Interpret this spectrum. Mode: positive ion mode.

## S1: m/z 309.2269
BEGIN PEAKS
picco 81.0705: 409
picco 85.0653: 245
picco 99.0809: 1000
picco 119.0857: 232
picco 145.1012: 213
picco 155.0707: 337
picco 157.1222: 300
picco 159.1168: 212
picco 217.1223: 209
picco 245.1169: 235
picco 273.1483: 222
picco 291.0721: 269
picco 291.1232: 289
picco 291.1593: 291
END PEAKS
C15H33O6+; most likely C15H32O6 as [M+H]+. No structure assigned. A better scan would help confirm this. (p = 0.92). Retention 341 s.
Possible structures for C15H32O6 [M+H]+ (probability): 1-[2,2-bis(2-hydroxypropoxymethyl)butoxy]propan-2-ol, CCC(COCC(C)O)(COCC(C)O)COCC(C)O (7%); 3-[2,2-bis(3-hydroxypropoxymethyl)butoxy]propan-1-ol, CCC(COCCCO)(COCCCO)COCCCO (6%); not listed (87%)
Peaks: 81.0705 C6H9+; 85.0653 C5H9O+; 99.0809 C6H11O+; 119.0857 C9H11+; 145.1012 C11H13+; 155.0707 C8H11O3+; 157.1222 C9H17O2+; 159.1168 C12H15+

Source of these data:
Source given for the study: environmental samples
Instrument: Q Exactive
Extract: solid phase extraction (PPL), methanol elution
Material: seawater dissolved organic matter
Depth (m): 10
Setting: nearshore
Method: C18 reverse phase, Q Exactive
Data set: DOM samples from Aruba 2019
Accession: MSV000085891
